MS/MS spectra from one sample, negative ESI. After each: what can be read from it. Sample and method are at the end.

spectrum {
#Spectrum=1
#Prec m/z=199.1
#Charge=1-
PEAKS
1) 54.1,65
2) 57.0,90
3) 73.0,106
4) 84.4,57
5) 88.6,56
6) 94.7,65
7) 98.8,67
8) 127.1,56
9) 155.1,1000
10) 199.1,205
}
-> Tentative composition C10H15O4-. This ion alone may not settle the call. RT = 0.4 min Collision energy 57.

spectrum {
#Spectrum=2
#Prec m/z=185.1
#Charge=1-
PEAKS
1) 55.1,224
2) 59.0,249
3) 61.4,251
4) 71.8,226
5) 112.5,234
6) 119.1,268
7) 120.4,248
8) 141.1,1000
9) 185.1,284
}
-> Composition C9H13O4-; not identified further. This ion alone may not settle the call. RT = 0.5 min Collision energy 57.

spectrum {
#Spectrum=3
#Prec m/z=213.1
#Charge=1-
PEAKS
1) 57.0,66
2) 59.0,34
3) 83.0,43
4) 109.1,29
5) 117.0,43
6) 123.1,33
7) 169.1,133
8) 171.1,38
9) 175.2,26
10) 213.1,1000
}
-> Tentative composition C12H21O3-. A better scan would help confirm this. RT = 0.4 min Collision energy 57.
Possible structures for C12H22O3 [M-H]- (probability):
2-(5-methyl-2-propan-2-ylcyclohexyl)oxyacetic acid, CC1CCC(C(C)C)C(OCC(=O)O)C1, p=0.15
none of these, p=0.85

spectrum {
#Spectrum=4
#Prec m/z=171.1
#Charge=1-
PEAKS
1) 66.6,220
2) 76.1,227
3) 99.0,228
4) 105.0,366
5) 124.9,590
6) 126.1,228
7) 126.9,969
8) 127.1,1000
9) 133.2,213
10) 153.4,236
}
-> Composition C8H11O4-; not identified further. A better scan would help confirm this. RT = 0.5 min Collision energy 57.

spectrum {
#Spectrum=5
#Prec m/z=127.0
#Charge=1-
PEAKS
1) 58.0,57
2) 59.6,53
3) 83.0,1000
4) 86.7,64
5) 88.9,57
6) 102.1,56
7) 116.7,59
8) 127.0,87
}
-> Tentative composition C6H7O3-. Possibly formed in the source. RT = 0.4 min Collision energy 57.

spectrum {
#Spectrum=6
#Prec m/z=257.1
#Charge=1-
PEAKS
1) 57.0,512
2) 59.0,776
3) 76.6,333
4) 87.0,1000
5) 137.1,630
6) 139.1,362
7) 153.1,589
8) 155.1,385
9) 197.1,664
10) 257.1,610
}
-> Composition C12H17O6-; not identified further. This ion alone may not settle the call. The spectrum may be mixed. RT = 0.4 min Collision energy 57.

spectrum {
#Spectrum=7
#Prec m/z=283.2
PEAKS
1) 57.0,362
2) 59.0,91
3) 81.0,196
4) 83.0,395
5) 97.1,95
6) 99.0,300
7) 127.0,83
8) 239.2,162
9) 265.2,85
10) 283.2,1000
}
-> Composition C16H27O4-; not identified further. A better scan would help confirm this. The spectrum may be mixed. RT = 0.4 min Collision energy 57.

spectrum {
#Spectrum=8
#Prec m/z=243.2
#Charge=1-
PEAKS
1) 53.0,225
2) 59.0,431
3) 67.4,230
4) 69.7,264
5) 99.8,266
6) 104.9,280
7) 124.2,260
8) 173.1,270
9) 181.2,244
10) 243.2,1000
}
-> Tentative composition C13H23O4-. A better scan would help confirm this. The spectrum may be mixed. RT = 0.5 min Collision energy 57.

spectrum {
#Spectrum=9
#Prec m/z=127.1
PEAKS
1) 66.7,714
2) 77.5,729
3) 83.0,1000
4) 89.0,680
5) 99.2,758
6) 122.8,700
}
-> Tentative composition C7H11O2-. This ion alone may not settle the call. The spectrum may be mixed. RT = 0.5 min Collision energy 57.

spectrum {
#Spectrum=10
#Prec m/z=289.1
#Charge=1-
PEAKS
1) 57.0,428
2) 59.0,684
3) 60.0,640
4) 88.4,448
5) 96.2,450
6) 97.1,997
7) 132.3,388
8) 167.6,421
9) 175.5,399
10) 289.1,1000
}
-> Tentative composition C13H21O7-. A better scan would help confirm this. RT = 0.5 min Collision energy 57.

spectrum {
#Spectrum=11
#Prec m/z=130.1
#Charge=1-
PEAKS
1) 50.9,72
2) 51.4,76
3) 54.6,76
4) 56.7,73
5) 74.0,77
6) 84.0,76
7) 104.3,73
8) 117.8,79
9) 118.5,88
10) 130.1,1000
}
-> Tentative composition C6H12NO2-. A better scan would help confirm this. RT = 0.4 min Collision energy 57.

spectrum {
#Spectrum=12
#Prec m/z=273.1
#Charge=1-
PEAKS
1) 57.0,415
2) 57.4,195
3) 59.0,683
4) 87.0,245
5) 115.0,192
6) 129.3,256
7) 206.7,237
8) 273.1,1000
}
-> Tentative composition C13H21O6-. A better scan would help confirm this. RT = 0.4 min Collision energy 57.

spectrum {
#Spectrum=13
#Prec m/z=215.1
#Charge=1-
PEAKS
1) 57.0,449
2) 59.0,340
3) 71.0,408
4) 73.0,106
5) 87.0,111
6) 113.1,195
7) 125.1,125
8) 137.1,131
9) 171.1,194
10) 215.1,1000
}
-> Tentative composition C10H15O5-. This ion alone may not settle the call. RT = 0.4 min Collision energy 57.

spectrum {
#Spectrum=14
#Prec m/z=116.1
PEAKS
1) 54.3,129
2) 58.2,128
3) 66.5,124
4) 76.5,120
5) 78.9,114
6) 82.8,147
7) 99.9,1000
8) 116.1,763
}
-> Composition C5H10NO2-; not identified further. A better scan would help confirm this. The spectrum may be mixed. RT = 0.5 min Collision energy 57.

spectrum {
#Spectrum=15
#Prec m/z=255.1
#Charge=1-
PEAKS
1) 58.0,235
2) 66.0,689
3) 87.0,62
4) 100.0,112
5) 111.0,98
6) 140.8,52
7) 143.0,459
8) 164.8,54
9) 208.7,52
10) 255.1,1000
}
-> Composition C11H19N4OS-; not identified further. A better scan would help confirm this. RT = 0.5 min Collision energy 57.

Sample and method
Mass spectrometer: Thermo Q Exactive HF hybrid Orbitrap
Run type: blank
Study: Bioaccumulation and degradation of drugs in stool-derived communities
